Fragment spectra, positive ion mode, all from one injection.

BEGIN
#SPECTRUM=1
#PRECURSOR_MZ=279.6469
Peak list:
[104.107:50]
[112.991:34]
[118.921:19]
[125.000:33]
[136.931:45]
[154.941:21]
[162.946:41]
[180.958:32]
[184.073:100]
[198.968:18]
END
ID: Likely inorganic or metal-containing ion. This scan alone may not settle the call. Retention time: 410 s.

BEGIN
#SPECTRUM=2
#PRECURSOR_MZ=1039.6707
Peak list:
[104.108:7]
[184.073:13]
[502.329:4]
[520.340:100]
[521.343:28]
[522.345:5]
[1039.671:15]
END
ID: Tentative composition C52H101N2O14P2+. This scan alone may not settle the call. Much of the strong signal is not assigned to this ion. Retention time: 409 s.

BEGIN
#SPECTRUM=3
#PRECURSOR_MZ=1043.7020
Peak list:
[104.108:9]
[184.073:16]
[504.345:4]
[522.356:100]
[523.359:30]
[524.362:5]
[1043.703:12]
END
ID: Composition C52H105N2O14P2+; not identified further. Much of the strong signal is not assigned to this ion. Retention time: 432 s.

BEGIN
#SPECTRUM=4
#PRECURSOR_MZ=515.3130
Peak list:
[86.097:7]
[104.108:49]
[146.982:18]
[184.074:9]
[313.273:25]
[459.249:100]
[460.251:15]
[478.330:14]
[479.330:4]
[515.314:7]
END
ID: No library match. Formula: undetermined. Fragments with one fitting formula: 104.108 C5H14NO+, 86.097 C5H12N+. Retention time: 423 s.

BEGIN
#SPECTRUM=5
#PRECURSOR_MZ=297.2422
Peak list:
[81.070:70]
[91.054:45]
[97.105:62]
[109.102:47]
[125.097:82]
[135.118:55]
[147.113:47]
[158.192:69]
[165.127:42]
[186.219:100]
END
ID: C18H33O3+; most likely C18H32O3 as [M+H]+. No structure assigned. Retention time: 453 s.

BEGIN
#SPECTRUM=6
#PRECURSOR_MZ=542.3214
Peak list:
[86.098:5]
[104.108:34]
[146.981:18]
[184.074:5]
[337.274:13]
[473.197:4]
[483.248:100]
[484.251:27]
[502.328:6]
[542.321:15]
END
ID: Composition C26H50NNaO7P+; not identified further. This scan alone may not settle the call. Retention time: 409 s.

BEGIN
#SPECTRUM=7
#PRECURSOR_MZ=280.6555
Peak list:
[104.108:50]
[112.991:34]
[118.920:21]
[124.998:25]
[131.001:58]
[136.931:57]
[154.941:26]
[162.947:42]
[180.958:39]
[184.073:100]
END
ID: Likely inorganic or metal-containing ion. This scan alone may not settle the call. Retention time: 433 s.

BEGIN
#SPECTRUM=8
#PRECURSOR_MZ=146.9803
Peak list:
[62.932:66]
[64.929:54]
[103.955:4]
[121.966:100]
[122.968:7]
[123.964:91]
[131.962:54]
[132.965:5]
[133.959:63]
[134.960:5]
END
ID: Likely inorganic or metal-containing ion. Retention time: 536 s.

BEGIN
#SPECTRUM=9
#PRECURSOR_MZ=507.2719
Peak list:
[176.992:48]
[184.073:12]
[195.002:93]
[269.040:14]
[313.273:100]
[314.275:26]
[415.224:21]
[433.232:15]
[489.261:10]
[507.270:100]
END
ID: Tentative composition C22H45NaO9P+. This scan alone may not settle the call. Retention time: 424 s.

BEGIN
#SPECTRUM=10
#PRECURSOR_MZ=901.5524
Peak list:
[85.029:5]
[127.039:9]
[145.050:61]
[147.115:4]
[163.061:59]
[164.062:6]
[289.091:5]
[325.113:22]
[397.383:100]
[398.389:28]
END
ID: Composition C47H81O16+; not identified further. Likely class: Steroids and steroid derivatives. Retention time: 527 s.
Fragment ions: 325.113 C12H21O10+; 163.061 C6H11O5+; 145.050 C6H9O4+; 127.039 C6H7O3+; 85.029 C4H5O2+

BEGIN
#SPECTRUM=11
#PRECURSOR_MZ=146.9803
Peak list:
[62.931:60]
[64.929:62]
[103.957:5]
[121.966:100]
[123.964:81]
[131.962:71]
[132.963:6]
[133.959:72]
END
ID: Likely inorganic or metal-containing ion. Retention time: 505 s.

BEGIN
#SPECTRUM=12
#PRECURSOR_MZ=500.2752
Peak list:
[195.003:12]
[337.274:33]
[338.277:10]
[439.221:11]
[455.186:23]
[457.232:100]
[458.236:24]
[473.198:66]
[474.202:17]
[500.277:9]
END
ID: Composition C23H44NNaO7P+; not identified further. This scan alone may not settle the call. Retention time: 407 s.

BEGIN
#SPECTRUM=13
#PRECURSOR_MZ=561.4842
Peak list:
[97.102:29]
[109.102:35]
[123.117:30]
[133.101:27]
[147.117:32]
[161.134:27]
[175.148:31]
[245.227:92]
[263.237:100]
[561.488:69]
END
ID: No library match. Tentative formulas, best first: C31H65N2O6+, score 0.55. If right, neutral C31H64N2O6, [M+H]+. If C31H65N2O6+: assigned ions: 263.237 C18H31O+, 245.227 C18H29+, 175.148 C13H19+, 161.134 C12H17+, 147.117 C11H15+, 133.101 C10H13+, 123.117 C9H15+, 109.102 C8H13+, 97.102 C7H13+. Retention time: 514 s.

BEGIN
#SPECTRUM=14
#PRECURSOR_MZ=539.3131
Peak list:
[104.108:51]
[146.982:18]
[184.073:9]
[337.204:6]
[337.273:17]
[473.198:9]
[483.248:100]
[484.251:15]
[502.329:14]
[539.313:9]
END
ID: Tentative composition C27H49NaO7P+. Another ion of the same compound would help confirm this. Retention time: 410 s.
Fragment ions: 539.313 precursor; 483.248 C23H41NaO7P+ loss of C4H8; 337.273 C19H38NaO3+; 146.982 C2H5NaO4P+

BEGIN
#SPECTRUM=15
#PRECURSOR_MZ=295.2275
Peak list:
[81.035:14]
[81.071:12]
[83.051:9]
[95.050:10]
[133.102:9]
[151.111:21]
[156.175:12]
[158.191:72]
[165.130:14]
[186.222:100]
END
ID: Composition C18H31O3+; not identified further. This scan alone may not settle the call. Much of the strong signal is not assigned to this ion. Retention time: 443 s.

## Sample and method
Source given for the study: food metagenome
Acquired on: maXis
Preparation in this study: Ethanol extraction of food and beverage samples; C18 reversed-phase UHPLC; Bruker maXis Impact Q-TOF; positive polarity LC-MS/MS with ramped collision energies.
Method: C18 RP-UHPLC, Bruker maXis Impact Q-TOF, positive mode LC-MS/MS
Material: food and beverage
Extract: ethanol
Data set: Global Foodomics dataset 3500
MassIVE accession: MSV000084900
